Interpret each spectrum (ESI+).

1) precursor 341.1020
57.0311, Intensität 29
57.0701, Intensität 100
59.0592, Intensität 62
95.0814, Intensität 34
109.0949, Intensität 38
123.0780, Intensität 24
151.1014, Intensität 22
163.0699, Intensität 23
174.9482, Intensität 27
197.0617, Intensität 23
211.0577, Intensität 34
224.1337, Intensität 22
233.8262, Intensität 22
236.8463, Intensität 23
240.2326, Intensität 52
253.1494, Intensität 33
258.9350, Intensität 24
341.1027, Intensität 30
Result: Small ions: 57.0701 C4H9+. No confident formula. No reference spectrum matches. Eluted at 26.4 min.

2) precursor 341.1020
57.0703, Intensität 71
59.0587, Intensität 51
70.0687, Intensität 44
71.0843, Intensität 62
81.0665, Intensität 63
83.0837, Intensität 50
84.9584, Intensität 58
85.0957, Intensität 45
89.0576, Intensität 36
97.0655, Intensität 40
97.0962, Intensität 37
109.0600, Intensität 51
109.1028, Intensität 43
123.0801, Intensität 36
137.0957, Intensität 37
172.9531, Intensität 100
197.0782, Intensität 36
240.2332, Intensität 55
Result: Small ions: 97.0655 C6H9O+, 71.0843 C5H11+, 57.0703 C4H9+. No confident formula. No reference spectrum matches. Eluted at 26.1 min.

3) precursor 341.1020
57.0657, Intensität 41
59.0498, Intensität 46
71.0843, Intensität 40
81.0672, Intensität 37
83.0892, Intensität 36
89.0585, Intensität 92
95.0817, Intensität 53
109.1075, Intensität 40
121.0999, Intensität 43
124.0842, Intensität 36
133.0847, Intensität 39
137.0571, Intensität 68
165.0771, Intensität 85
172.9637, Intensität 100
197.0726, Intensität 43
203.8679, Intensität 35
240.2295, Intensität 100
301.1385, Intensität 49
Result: Small ions: 89.0585 C4H9O2+, 71.0843 C5H11+, 59.0498 C3H7O+. No confident formula. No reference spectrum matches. Eluted at 25.8 min.

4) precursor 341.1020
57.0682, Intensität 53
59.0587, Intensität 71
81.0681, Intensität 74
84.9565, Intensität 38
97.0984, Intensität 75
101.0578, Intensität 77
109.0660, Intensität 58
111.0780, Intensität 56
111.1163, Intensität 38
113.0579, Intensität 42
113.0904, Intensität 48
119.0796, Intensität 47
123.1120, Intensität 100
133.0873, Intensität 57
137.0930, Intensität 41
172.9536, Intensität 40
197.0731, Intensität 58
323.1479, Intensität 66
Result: Small ions: 111.1163 C8H15+. No confident formula. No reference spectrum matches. Eluted at 25.5 min.

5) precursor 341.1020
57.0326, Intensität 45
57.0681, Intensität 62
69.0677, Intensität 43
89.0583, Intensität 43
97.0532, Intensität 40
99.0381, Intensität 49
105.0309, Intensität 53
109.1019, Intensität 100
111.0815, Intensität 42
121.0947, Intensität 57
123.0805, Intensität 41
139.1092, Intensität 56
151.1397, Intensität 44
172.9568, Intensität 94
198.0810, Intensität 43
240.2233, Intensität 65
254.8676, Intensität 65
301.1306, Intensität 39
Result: Small ions: 123.0805 C8H11O+, 57.0326 C3H5O+. No confident formula. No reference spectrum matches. Eluted at 26.4 min.

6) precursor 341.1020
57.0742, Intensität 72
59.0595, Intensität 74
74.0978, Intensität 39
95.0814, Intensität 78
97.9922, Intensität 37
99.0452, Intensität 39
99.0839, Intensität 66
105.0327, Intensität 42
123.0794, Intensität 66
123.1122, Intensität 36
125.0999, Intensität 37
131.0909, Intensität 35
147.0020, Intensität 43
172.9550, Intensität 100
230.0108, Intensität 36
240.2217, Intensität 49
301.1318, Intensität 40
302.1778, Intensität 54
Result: Small ions: 59.0595 C2H7N2+. No confident formula. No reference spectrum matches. Eluted at 25.6 min.

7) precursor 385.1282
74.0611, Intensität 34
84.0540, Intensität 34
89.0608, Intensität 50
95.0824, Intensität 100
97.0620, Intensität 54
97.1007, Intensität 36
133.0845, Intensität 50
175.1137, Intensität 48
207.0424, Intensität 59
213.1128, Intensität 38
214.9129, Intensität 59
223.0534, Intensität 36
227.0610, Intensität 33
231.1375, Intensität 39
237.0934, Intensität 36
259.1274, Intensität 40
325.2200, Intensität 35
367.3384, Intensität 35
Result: Tentative composition C14H21N6O5S+. This spectrum alone may not be enough to confirm it. Eluted at 26.0 min.

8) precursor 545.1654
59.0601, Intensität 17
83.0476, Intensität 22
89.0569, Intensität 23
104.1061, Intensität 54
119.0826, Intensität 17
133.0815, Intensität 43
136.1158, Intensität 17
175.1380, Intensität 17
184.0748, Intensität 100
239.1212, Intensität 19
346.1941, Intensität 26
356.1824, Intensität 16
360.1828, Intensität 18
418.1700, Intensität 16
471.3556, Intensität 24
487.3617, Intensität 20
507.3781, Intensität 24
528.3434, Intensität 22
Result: Small ions: 104.1061 C5H14NO+, 59.0601 C2H7N2+. No confident formula. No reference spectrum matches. Eluted at 26.2 min.

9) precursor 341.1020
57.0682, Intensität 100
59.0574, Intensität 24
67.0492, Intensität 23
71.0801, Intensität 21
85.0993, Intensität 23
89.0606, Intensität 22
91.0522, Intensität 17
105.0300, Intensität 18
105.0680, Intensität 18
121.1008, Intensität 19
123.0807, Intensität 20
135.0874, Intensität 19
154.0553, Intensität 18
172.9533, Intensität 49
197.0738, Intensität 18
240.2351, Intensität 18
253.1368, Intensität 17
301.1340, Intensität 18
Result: Small ions: 123.0807 C8H11O+, 121.1008 C9H13+. No confident formula. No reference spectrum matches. Eluted at 25.4 min.

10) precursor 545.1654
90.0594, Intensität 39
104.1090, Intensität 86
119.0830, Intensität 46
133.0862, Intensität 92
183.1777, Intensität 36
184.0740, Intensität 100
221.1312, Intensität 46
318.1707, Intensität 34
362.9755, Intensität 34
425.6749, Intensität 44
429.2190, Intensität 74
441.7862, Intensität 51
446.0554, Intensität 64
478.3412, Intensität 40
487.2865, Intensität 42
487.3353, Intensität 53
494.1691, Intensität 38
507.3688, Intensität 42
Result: Small ions: 133.0862 C6H13O3+. No confident formula. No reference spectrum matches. Eluted at 26.5 min.

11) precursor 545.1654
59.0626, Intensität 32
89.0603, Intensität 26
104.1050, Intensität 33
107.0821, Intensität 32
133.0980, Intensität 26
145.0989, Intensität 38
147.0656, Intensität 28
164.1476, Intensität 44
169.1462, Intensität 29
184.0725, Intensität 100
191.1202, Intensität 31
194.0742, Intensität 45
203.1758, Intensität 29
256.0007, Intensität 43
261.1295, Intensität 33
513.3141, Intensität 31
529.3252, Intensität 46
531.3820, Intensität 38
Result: Small ions: 89.0603 C4H9O2+. No confident formula. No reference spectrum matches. Eluted at 26.4 min.

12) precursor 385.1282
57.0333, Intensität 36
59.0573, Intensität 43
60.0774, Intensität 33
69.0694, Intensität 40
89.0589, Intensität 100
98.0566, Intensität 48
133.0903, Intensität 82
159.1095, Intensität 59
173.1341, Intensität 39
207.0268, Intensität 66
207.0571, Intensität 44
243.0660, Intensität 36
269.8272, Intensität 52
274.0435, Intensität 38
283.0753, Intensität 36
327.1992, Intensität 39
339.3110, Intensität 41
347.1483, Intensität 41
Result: Small ions: 89.0589 C4H9O2+, 69.0694 C5H9+, 57.0333 C3H5O+. No confident formula. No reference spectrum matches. Eluted at 25.6 min.

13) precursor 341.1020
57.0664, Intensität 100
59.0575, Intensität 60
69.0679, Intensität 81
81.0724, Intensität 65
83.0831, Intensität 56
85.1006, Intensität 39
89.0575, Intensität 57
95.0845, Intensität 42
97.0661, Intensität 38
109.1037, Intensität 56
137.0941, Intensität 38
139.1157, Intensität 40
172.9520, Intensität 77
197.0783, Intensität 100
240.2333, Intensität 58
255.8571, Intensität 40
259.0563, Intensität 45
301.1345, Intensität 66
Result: Small ions: 95.0845 C7H11+, 85.1006 C6H13+. No confident formula. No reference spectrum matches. Eluted at 25.9 min.

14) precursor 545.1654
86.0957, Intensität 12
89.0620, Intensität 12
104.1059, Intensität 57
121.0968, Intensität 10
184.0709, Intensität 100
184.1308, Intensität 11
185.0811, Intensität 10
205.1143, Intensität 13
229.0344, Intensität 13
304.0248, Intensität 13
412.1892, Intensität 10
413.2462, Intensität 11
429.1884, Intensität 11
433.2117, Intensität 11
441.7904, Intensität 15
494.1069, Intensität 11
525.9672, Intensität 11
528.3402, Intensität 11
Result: Small ions: 121.0968 C4H13N2O2+, 104.1059 C5H14NO+, 86.0957 C5H12N+. No confident formula. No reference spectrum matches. Eluted at 26.3 min.

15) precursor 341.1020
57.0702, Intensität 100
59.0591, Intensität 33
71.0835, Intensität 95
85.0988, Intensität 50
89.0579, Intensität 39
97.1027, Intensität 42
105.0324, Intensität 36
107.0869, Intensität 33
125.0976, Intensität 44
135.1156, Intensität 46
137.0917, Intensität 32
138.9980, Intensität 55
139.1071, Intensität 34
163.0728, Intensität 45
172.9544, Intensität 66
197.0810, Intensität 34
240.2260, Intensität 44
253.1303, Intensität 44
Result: Tentative composition C19H17O6+. Some main peaks are unassigned, so the spectrum may be mixed. Eluted at 26.1 min.

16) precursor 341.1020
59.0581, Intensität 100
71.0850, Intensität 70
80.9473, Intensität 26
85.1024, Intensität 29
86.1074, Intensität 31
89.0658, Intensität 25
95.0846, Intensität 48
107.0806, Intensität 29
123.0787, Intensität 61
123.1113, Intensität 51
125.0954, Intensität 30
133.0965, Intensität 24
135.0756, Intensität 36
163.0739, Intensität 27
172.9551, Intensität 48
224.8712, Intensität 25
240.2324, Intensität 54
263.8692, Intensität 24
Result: Small ions: 133.0965 C5H13N2O2+, 107.0806 C3H11N2O2+, 95.0846 C7H11+, 71.0850 C5H11+. No confident formula. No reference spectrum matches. Eluted at 26.2 min.

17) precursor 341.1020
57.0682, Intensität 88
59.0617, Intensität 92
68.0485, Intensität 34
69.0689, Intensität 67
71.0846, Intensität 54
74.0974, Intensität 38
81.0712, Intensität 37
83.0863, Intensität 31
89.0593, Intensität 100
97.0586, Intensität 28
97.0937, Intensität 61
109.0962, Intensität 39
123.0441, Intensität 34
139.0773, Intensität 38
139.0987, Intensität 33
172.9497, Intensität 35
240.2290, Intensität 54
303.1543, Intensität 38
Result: Tentative composition C19H17O6+. Some main peaks are unassigned, so the spectrum may be mixed. Eluted at 25.7 min.

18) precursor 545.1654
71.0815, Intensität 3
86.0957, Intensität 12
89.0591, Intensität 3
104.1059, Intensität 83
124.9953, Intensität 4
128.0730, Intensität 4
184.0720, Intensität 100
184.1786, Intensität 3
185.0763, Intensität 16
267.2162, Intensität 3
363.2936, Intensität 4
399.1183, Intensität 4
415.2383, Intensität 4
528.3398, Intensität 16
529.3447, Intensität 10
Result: Small ions: 104.1059 C5H14NO+, 86.0957 C5H12N+. No confident formula. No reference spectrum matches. Eluted at 25.5 min.

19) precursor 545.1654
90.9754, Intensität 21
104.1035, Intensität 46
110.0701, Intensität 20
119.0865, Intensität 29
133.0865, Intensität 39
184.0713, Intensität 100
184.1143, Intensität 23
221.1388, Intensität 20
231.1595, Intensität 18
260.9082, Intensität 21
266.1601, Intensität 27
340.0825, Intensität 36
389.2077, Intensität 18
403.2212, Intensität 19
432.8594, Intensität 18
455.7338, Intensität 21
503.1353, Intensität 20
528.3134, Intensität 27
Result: Small ions: 133.0865 C6H13O3+. No confident formula. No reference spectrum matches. Eluted at 26.4 min.

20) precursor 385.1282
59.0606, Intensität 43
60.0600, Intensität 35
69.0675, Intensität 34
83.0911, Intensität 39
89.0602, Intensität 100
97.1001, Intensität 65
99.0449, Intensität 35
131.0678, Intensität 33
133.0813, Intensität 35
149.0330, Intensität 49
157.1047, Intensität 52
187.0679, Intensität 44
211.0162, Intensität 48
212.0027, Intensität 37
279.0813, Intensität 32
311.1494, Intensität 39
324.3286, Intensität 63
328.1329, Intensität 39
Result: Small ions: 97.1001 C7H13+, 89.0602 C4H9O2+, 59.0606 C2H7N2+. No confident formula. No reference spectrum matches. Eluted at 25.8 min.

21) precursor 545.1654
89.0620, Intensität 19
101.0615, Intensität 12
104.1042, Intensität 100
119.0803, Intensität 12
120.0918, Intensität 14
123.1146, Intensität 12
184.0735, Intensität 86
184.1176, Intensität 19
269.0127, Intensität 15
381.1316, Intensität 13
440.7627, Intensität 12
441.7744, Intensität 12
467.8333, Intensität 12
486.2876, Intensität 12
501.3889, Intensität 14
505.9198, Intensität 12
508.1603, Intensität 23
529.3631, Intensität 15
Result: Small ions: 119.0803 C4H11N2O2+. No confident formula. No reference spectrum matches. Eluted at 26.2 min.

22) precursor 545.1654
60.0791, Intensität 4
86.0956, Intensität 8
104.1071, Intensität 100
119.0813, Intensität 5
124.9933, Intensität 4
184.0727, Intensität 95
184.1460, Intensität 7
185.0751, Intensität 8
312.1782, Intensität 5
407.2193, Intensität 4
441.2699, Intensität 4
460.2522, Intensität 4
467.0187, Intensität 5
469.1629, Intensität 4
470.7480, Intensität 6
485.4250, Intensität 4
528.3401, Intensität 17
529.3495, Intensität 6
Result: Small ions: 104.1071 C5H14NO+, 86.0956 C5H12N+. No confident formula. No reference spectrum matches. Eluted at 25.4 min.

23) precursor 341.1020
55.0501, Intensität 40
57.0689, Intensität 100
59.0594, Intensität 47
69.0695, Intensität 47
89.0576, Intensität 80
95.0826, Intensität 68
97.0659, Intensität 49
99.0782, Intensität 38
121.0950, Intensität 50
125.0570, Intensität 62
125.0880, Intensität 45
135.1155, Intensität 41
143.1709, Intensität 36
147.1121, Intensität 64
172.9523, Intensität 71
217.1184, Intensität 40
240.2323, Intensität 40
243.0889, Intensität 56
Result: Small ions: 147.1121 C6H15N2O2+, 69.0695 C5H9+, 59.0594 C2H7N2+, 57.0689 C4H9+. No confident formula. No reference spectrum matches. Eluted at 25.4 min.

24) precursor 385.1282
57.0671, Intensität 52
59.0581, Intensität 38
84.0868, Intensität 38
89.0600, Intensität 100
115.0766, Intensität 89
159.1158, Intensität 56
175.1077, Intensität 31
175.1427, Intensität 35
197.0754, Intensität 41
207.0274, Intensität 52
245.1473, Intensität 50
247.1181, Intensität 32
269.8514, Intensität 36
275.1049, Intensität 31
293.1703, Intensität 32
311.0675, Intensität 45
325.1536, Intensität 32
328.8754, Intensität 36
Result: Tentative composition C21H21O7+. Some main peaks are unassigned, so the spectrum may be mixed. Eluted at 26.4 min.

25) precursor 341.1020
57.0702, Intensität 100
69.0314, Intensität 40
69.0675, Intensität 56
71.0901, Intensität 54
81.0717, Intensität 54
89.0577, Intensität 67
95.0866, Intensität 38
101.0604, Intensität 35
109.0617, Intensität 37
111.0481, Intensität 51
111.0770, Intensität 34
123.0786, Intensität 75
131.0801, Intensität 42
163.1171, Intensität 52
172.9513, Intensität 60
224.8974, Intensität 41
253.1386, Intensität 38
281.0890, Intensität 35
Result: Small ions: 101.0604 C5H9O2+, 57.0702 C4H9+. No confident formula. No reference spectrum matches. Eluted at 25.7 min.

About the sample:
Organism or sample type: Homo sapiens
MS platform: 6520 Quadrupole Time-of-Flight LC/MS
Study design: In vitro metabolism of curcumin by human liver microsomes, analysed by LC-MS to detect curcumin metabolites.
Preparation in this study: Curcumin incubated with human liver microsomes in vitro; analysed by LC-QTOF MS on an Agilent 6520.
Sample metadata: setting: in vitro incubation; material: human liver microsomes; treatment: curcumin
Title: curcumin metabolite by human liver microsomes in vitro
Tags: curcumin, metabolite
